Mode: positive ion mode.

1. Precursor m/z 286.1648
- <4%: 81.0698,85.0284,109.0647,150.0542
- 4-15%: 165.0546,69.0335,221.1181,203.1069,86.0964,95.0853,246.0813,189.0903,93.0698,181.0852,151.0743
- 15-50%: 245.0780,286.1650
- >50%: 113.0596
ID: Tentative composition C14H24NO5+. Retention 159 s.
Peaks: 69.0335 = C4H5O+ | 86.0964 = C5H12N+ | 93.0698 = C7H9+ | 95.0853 = C7H11+ | 113.0596 = C6H9O2+ | 151.0743 = C9H11O2+ | 181.0852 = C10H13O3+ | 189.0903 = C12H13O2+ | 203.1069 = C13H15O2+ | 221.1181 = C13H17O3+ | 286.1650 = precursor

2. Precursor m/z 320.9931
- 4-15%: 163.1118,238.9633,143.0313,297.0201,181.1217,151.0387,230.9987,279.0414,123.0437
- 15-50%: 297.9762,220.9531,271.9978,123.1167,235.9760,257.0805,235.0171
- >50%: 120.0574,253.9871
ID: Likely iron adduct ion: FeC9H14N2O5Cl+. Retention 112 s.

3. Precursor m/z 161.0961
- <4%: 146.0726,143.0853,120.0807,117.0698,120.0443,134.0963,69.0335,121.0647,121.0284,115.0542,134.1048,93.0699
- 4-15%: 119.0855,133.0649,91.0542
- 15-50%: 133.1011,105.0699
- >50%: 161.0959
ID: Mass differences fit H2O to 143.0853, CO to 133.1011, C2H4 to 133.0649, C2H2O to 119.0855. Candidate ion formulas, none certain: C11H13O+ (score 0.91, explains 78%). Under C11H13O+: peaks explained: 143.0853 C11H11+, 133.1011 C10H13+, 133.0649 C9H9O+, 121.0647 C8H9O+, 119.0855 C9H11+, 117.0698 C9H9+, 115.0542 C9H7+, 105.0699 C8H9+, 93.0699 C7H9+, 91.0542 C7H7+, 69.0335 C4H5O+. Retention 242 s.

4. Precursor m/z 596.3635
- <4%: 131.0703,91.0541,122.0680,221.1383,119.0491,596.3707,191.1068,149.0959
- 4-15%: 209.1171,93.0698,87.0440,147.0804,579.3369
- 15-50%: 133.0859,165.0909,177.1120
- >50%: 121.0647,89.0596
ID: [M+NH4]+ of C28H50O12, probably OCCOCCOCCOCCOCCOCCOCCOCCOCCOCCOCCOc1ccccc1. Class: Phenol ethers. Retention 269 s.
Possible structures for C28H50O12 [M+NH4]+ (probability): OCCOCCOCCOCCOCCOCCOCCOCCOCCOCCOCCOc1ccccc1: 77% | not listed: 23%
Peaks: 87.0440 = C4H7O2+ | 89.0596 = C4H9O2+ from *CCOCCO | 93.0698 = C7H9+ | 121.0647 = C8H9O+ from *CCOc1ccccc1 | 133.0859 = C6H13O3+ from *CCOCCOCCO | 147.0804 = C10H11O+ | 165.0909 = C10H13O2+ from *CCOCCOc1ccccc1 | 177.1120 = C8H17O4+ from *CCOCCOCCOCCO | 209.1171 = C12H17O3+ from *CCOCCOCCOc1ccccc1 | 579.3369 = C28H51O12+ | 596.3707 = precursor

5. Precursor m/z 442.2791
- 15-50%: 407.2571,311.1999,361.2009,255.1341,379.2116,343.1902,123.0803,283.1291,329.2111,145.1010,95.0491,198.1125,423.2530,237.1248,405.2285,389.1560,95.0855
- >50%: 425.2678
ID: Tentative composition C23H40NO7+. This scan alone may not settle the call. Retention 243 s.
Peaks: 95.0491 = C6H7O+ | 95.0855 = C7H11+ | 123.0803 = C8H11O+ | 145.1010 = C11H13+ | 198.1125 = C10H16NO3+ | 311.1999 = C21H27O2+ | 329.2111 = C21H29O3+ | 343.1902 = C21H27O4+ | 361.2009 = C21H29O5+ | 379.2116 = C21H31O6+

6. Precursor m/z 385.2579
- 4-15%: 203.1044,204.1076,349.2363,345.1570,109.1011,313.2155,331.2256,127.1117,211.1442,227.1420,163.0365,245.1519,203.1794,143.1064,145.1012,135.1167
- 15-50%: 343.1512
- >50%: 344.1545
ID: Tentative composition C21H37O6+. Much of the strong signal is not assigned to this ion. Retention 230 s.

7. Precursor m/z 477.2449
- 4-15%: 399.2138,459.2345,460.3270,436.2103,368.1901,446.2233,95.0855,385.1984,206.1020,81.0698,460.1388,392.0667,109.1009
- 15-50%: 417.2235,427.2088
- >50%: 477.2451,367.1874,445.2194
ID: C24H38NaO8+; most likely C24H38O8 as [M+Na]+. No structure assigned. Retention 327 s.
Peaks: 81.0698 = C6H9+ | 95.0855 = C7H11+ | 109.1009 = C8H13+ | 385.1984 = C21H30NaO5+ | 399.2138 = C22H32NaO5+ | 417.2235 = C22H34NaO6+ | 445.2194 = C23H34NaO7+ | 459.2345 = C24H36NaO7+ | 477.2451 = precursor

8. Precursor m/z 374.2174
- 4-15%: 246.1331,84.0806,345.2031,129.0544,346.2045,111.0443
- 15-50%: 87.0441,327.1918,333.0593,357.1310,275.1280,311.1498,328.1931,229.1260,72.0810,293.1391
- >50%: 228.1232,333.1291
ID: By mass alone: 129.0544 C6H9O3+, 111.0443 C6H7O2+, 87.0441 C4H7O2+, 84.0806 C5H10N+, 72.0810 C4H10N+. Retention 156 s.

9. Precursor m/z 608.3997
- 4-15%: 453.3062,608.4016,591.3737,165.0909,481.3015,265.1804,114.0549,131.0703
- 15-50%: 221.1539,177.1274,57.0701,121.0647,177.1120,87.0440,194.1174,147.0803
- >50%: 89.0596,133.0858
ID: [M+NH4]+ of C30H54O11; a weak lead is CCCCc1ccc(OCCOCCOCCOCCOCCOCCOCCOCCOCCOCCO)cc1 or something close to it. Class: Benzene and substituted derivatives. Retention 334 s.
Possible structures for C30H54O11 [M+NH4]+ (probability): CCCCc1ccc(OCCOCCOCCOCCOCCOCCOCCOCCOCCOCCO)cc1: 24% | CC(C)(C)c1ccc(OCCOCCOCCOCCOCCOCCOCCOCCOCCOCCO)cc1 (in silico): 9% | not listed: 67%
Peaks: 57.0701 = C4H9+ | 87.0440 = C4H7O2+ | 89.0596 = C4H9O2+ | 121.0647 = C8H9O+ | 131.0703 = C6H11O3+ | 133.0858 = C6H13O3+ | 147.0803 = C10H11O+ | 165.0909 = C10H13O2+ | 177.1120 = C8H17O4+ | 177.1274 = C12H17O+ | 194.1174 = C11H16NO2+ | 221.1539 = C14H21O2+ | 265.1804 = C16H25O3+ | 453.3062 = C22H45O9+ | 481.3015 = C23H45O10+ | 591.3737 = C30H55O11+ | 608.4016 = precursor

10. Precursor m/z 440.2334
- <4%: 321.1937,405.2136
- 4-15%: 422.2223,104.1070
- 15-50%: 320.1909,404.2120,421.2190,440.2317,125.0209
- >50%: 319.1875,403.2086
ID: C21H36NaO8+; most likely C21H36O8 as [M+Na]+. No structure assigned. What was isolated is the M+1 isotope of that ion. Retention 221 s.

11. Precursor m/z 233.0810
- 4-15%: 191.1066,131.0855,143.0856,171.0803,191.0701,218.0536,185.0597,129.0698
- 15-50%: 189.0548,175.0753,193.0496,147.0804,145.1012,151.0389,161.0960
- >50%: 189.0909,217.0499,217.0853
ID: Tentative composition C13H13O4+. Retention 180 s.
Peaks: 129.0698 = C10H9+ | 131.0855 = C10H11+ | 143.0856 = C11H11+ | 145.1012 = C11H13+ | 147.0804 = C10H11O+ | 151.0389 = C8H7O3+ | 161.0960 = C11H13O+ | 171.0803 = C12H11O+ | 175.0753 = C11H11O2+ | 185.0597 = C12H9O2+ | 189.0548 = C11H9O3+ | 189.0909 = C12H13O2+ | 191.0701 = C11H11O3+ | 193.0496 = C10H9O4+ | 217.0499 = C12H9O4+

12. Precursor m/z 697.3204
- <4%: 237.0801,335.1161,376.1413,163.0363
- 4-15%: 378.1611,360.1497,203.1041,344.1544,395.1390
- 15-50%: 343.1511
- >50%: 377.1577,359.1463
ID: Candidate ion formulas, none certain: C37H46N4NaO8+ (score 0.15, explains 98%). Retention 231 s.

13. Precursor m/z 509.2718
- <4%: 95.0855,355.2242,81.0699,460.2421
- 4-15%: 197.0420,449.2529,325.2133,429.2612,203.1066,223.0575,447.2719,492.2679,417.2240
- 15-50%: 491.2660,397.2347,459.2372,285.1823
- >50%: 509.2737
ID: C25H42NaO9+; most likely C25H42O9 as [M+Na]+. No structure assigned. Retention 295 s.
Peaks: 81.0699 = C6H9+ | 95.0855 = C7H11+ | 197.0420 = C7H10NaO5+ | 203.1066 = C13H15O2+ | 223.0575 = C9H12NaO5+ | 285.1823 = C17H26NaO2+ | 325.2133 = C20H30NaO2+ | 355.2242 = C21H32NaO3+ | 417.2240 = C22H34NaO6+ | 429.2612 = C24H38NaO5+ | 447.2719 = C24H40NaO6+ | 449.2529 = C25H37O7+ | 509.2737 = precursor

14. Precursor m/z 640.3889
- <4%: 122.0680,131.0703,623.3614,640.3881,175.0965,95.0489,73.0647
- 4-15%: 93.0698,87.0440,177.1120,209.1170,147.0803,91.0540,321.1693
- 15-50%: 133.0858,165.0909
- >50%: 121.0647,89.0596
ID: [M+NH4]+ of C30H54O13, probably OCCOCCOCCOCCOCCOCCOCCOCCOCCOCCOCCOCCOc1ccccc1. Class: Phenol ethers. Retention 272 s.
Possible structures for C30H54O13 [M+NH4]+ (probability): OCCOCCOCCOCCOCCOCCOCCOCCOCCOCCOCCOCCOc1ccccc1: 75% | not listed: 25%
Peaks: 87.0440 = C4H7O2+ | 89.0596 = C4H9O2+ from *CCOCCO | 91.0540 = C7H7+ | 93.0698 = C7H9+ | 121.0647 = C8H9O+ from *CCOc1ccccc1 | 133.0858 = C6H13O3+ from *CCOCCOCCO | 147.0803 = C10H11O+ | 165.0909 = C10H13O2+ from *CCOCCOc1ccccc1 | 177.1120 = C8H17O4+ from *CCOCCOCCOCCO | 209.1170 = C12H17O3+ from *CCOCCOCCOc1ccccc1 | 321.1693 = C18H25O5+ | 640.3881 = precursor

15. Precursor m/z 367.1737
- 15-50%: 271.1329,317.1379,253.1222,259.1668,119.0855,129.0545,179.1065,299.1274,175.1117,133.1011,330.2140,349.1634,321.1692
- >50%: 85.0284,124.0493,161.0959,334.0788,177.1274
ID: C19H27O7+; most likely C19H26O7 as [M+H]+. No structure assigned. Retention 252 s.
Peaks: 85.0284 = C4H5O2+ | 119.0855 = C9H11+ | 129.0545 = C6H9O3+ | 133.1011 = C10H13+ | 161.0959 = C11H13O+ | 175.1117 = C12H15O+ | 177.1274 = C12H17O+ | 179.1065 = C11H15O2+ | 253.1222 = C17H17O2+ | 271.1329 = C17H19O3+ | 299.1274 = C18H19O4+ | 317.1379 = C18H21O5+ | 321.1692 = C18H25O5+ | 349.1634 = C19H25O6+

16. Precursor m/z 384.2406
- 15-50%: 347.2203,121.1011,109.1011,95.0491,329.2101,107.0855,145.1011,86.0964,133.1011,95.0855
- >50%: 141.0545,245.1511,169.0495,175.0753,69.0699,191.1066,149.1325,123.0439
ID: By mass alone: 169.0495 C8H9O4+, 149.1325 C11H17+, 145.1011 C11H13+, 141.0545 C7H9O3+, 133.1011 C10H13+, 123.0439 C7H7O2+, 109.1011 C8H13+, 107.0855 C8H11+, 95.0855 C7H11+, 95.0491 C6H7O+, 86.0964 C5H12N+, 69.0699 C5H9+. Often a marker: 86.0964 (leucine or isoleucine immonium); isomers are possible. Retention 246 s.

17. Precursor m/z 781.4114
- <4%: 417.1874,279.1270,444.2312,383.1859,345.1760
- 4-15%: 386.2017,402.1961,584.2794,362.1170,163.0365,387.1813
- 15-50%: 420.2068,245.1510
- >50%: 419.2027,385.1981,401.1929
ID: Tentative composition C42H62NaO12+. Retention 284 s.
Peaks: 163.0365 = C7H8NaO3+ | 245.1510 = C14H22NaO2+ | 385.1981 = C21H30NaO5+ | 387.1813 = C22H27O6+ | 401.1929 = C21H30NaO6+ | 419.2027 = C21H32NaO7+

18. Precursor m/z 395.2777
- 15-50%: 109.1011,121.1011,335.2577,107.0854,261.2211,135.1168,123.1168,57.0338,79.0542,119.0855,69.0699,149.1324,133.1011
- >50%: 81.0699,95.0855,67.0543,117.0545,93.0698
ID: C23H39O5+; most likely C23H38O5 as [M+H]+. No structure assigned. Class: Glycerolipids. Retention 353 s.
Peaks: 57.0338 = C3H5O+ | 67.0543 = C5H7+ | 69.0699 = C5H9+ | 79.0542 = C6H7+ | 81.0699 = C6H9+ | 93.0698 = C7H9+ | 95.0855 = C7H11+ | 107.0854 = C8H11+ | 109.1011 = C8H13+ | 117.0545 = C5H9O3+ | 119.0855 = C9H11+ | 123.1168 = C9H15+ | 133.1011 = C10H13+ | 135.1168 = C10H15+ | 149.1324 = C11H17+ | 261.2211 = C18H29O+ | 335.2577 = C21H35O3+

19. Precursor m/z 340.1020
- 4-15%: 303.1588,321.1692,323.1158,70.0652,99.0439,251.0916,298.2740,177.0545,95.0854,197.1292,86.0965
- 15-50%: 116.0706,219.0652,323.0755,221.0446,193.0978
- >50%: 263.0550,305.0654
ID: Composition C15H18NO8+; not identified further. This scan alone may not settle the call. Retention 180 s.
Peaks: 95.0854 = C7H11+ | 99.0439 = C5H7O2+ | 177.0545 = C10H9O3+ | 219.0652 = C12H11O4+ | 221.0446 = C11H9O5+ | 251.0916 = C13H15O5+ | 263.0550 = C13H11O6+ | 305.0654 = C15H13O7+ | 323.0755 = C15H15O8+

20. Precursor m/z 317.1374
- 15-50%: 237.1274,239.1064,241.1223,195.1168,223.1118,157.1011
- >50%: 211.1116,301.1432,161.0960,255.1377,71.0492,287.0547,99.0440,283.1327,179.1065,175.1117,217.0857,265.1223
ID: Tentative composition C18H21O5+. This scan alone may not settle the call. Retention 213 s.
Peaks: 71.0492 = C4H7O+ | 99.0440 = C5H7O2+ | 157.1011 = C12H13+ | 161.0960 = C11H13O+ | 175.1117 = C12H15O+ | 179.1065 = C11H15O2+ | 195.1168 = C15H15+ | 211.1116 = C15H15O+ | 217.0857 = C13H13O3+ | 223.1118 = C16H15O+ | 237.1274 = C17H17O+ | 239.1064 = C16H15O2+ | 241.1223 = C16H17O2+ | 255.1377 = C17H19O2+

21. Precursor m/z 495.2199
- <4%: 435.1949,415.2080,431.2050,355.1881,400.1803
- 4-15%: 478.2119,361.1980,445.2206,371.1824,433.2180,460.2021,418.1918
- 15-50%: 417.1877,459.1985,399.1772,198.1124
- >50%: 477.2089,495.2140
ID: Mass differences fit H2O to 477.2089, 2 H2O to 459.1985. Retention 262 s.

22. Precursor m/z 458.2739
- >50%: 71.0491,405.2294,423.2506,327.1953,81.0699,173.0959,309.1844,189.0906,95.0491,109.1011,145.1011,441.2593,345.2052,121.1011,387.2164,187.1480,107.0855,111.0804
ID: Tentative composition C23H40NO8+. This scan alone may not settle the call. Retention 272 s.
Peaks: 71.0491 = C4H7O+ | 81.0699 = C6H9+ | 95.0491 = C6H7O+ | 107.0855 = C8H11+ | 109.1011 = C8H13+ | 111.0804 = C7H11O+ | 145.1011 = C11H13+ | 173.0959 = C12H13O+ | 187.1480 = C14H19+ | 189.0906 = C12H13O2+ | 309.1844 = C21H25O2+ | 327.1953 = C21H27O3+ | 345.2052 = C21H29O4+ | 387.2164 = C23H31O5+

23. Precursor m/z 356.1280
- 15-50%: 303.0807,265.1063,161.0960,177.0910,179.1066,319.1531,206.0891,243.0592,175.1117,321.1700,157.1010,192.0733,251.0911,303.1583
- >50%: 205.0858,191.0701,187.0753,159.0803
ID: Likely calcium adduct ion: CaC11H28N2O6S+. Retention 225 s.

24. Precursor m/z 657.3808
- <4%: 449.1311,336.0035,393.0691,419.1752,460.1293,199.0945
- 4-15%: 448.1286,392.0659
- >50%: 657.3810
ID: Composition C32H58NaO12+; not identified further. This ion alone may not settle the call. Retention 335 s.

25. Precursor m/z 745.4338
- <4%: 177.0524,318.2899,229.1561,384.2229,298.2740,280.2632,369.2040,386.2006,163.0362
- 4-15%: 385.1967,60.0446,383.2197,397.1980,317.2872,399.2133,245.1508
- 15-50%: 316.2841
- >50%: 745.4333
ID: Tentative composition C36H66NaO14+. This ion alone may not settle the call. Retention 336 s.

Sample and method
Source: Alternaria
MS platform: Q Exactive
Preparation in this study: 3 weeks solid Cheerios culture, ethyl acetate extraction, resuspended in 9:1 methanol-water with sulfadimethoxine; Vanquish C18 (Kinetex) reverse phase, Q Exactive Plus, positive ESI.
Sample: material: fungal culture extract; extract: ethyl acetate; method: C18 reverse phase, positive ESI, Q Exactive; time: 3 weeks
Project: Chemical and Genetic Fungal Diversity
Repository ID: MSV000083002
